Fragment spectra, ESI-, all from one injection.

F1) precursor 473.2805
205.1577 (1, C14H21O-), 267.1145 (1, C14H20O3P-), 473.2807 (100, precursor)
Assignment: Composition C28H42O4P-; not identified further. A better scan would help confirm this. Confidence 0.96. Elutes at 714 s. Energy setting: 30.

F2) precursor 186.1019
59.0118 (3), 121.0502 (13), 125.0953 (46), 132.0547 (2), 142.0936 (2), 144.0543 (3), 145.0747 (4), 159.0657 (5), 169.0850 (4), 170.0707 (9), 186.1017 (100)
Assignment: Formula: undetermined. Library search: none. Elutes at 714 s. Energy setting: 30.

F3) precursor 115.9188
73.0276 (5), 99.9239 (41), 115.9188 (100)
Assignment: Likely inorganic or metal-containing ion. A better scan would help confirm this. Confidence 0.78. Elutes at 714 s. Energy setting: 30.

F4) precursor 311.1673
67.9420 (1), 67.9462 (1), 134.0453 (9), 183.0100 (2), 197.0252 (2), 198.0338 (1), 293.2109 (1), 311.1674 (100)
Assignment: Tentative composition C17H27O3S-. The call may need more than this one scan. Elutes at 715 s. Energy setting: 30.

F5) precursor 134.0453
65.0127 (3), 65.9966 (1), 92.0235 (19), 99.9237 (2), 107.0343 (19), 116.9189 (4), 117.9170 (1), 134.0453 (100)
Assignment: Precursor loses HCN to 107.0343. Formula: undetermined. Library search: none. Elutes at 715 s. Energy setting: 30.

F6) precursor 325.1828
197.0259 (2, C9H9O3S-), 198.0339 (1, C9H10O3S-•), 307.1211 (1), 325.1829 (100, precursor)
Assignment: Likely formula C18H30O3S ([M-H]-, ion C18H29O3S-). Class: Benzene and substituted derivatives. Confidence 0.86. Elutes at 716 s. Energy setting: 30.
Possible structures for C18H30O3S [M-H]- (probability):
2-dodecylbenzenesulfonic acid, CCCCCCCCCCCCc1ccccc1S(=O)(=O)O, p=0.30
4-dodecan-3-ylbenzenesulfonic acid, CCCCCCCCCC(CC)c1ccc(S(=O)(=O)O)cc1, p=0.07
Dodecylbenzenesulfonic acid, CCCCCCCCCCCCc1ccc(S(=O)(=O)O)cc1, p=0.03
not listed, p=0.60

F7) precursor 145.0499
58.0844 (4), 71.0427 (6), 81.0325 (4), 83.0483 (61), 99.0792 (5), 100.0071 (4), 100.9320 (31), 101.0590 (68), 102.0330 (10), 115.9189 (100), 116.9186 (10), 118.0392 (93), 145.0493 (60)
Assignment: Composition C6H9O4-; not identified further. Some main peaks are unassigned, so the spectrum may be mixed. The spectrum may be mixed. Elutes at 716 s. Energy setting: 30.

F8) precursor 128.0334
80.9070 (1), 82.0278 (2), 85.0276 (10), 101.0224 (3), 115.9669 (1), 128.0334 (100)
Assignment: Precursor loses HCN to 101.0224, HNCO to 85.0276, CH2O2 to 82.0278. Formula: undetermined. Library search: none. Elutes at 717 s. Energy setting: 30.

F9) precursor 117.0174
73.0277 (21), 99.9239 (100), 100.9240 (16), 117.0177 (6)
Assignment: Likely inorganic or metal-containing ion. Confidence 0.80. The spectrum may be mixed. Elutes at 717 s. Energy setting: 30.

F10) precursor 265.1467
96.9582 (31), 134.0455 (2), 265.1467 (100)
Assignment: Likely Dodecyl sulfate, CCCCCCCCCCCCOS(=O)(=O)O or a close isomer (C12H26O4S, [M-H]-). Elutes at 717 s. Energy setting: 30.

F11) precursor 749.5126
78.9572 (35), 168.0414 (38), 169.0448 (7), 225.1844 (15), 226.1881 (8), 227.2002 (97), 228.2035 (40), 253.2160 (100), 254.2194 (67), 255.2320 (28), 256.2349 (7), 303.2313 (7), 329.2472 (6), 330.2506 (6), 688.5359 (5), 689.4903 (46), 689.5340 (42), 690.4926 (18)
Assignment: [M+HCOO]- of PC 30:1, C38H74NO8P. The selected precursor is its M+1 isotope peak. Confidence 0.91. Elutes at 717 s. Energy setting: 30.

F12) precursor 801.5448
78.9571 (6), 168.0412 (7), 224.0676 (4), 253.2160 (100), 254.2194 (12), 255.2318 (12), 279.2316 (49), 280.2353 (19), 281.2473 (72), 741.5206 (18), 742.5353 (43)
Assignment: [M+HCOO]- of PC 34:3, C42H78NO8P. The selected precursor is its M+1 isotope peak. Confidence 0.91. Elutes at 718 s. Energy setting: 30.

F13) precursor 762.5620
78.9572 (5), 168.0411 (4, C4H11NO4P-), 227.2002 (14, C14H27O2-), 241.2157 (15, C15H29O2-), 253.2160 (100, C16H29O2-), 254.2193 (8), 255.2318 (22, C16H31O2-), 267.2318 (12, C17H31O2-), 466.3298 (4), 702.5354 (34), 703.5396 (8)
Assignment: Tentatively the lipid PC O-32:1 (C40H80NO7P, [M+HCOO]-). Confidence 0.65. Elutes at 718 s. Energy setting: 30.

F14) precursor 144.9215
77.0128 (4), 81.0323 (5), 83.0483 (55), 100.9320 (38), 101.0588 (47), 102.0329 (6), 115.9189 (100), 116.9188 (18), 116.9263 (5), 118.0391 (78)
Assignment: Likely inorganic or metal-containing ion. A better scan would help confirm this. Confidence 0.78. Elutes at 718 s. Energy setting: 30.

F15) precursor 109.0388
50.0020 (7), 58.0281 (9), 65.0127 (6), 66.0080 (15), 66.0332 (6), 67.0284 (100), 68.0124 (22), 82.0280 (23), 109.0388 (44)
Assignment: Precursor loses HCN to 82.0280, C2H2O to 67.0284. Formula: undetermined. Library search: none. Elutes at 719 s. Energy setting: 30.

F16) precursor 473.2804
205.1585 (1, C14H21O-), 267.1142 (1, C14H20O3P-), 473.2806 (100, precursor)
Assignment: Composition C28H42O4P-; not identified further. A better scan would help confirm this. Confidence 0.96. Elutes at 719 s. Energy setting: 30.

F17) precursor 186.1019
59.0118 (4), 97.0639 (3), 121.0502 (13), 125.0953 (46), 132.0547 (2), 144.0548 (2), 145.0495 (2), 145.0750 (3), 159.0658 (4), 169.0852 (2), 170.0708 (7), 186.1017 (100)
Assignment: Formula: undetermined. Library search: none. Elutes at 720 s. Energy setting: 30.

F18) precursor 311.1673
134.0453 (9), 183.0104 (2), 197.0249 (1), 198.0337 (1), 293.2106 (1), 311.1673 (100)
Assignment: Composition C17H27O3S-; not identified further. Elutes at 720 s. Energy setting: 30.

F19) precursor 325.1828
59.0119 (1), 197.0260 (2, C9H9O3S-), 198.0337 (1, C9H10O3S-•), 325.1830 (100, precursor)
Assignment: Likely formula C18H30O3S ([M-H]-, ion C18H29O3S-). Class: Benzene and substituted derivatives. Confidence 0.89. Elutes at 721 s. Energy setting: 30.
Possible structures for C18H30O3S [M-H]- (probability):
4-dodecan-3-ylbenzenesulfonic acid, CCCCCCCCCC(CC)c1ccc(S(=O)(=O)O)cc1, p=0.11
2-dodecylbenzenesulfonic acid, CCCCCCCCCCCCc1ccccc1S(=O)(=O)O, p=0.08
4-(2,4,4,6,6-pentamethylheptan-2-yl)benzenesulfonic acid, CC(C)(C)CC(C)(C)CC(C)(C)c1ccc(S(=O)(=O)O)cc1, p=0.05
4-(5-methylundecan-2-yl)benzenesulfonic acid, CCCCCCC(C)CCC(C)c1ccc(S(=O)(=O)O)cc1, p=0.04
4-dodecan-2-ylbenzenesulfonic acid, CCCCCCCCCCC(C)c1ccc(S(=O)(=O)O)cc1, p=0.03
not listed, p=0.69

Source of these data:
Source: Homo sapiens
Run details: genotype: wild type (negative control shRNA); material: colorectal cancer cells; treatment: nicotinamide 10 mM for 6 h, then pyruvate deprivation; method: negative mode, HSS T3 reversed phase; strain: RKO; time: 72 h pyruvate deprivation
Title: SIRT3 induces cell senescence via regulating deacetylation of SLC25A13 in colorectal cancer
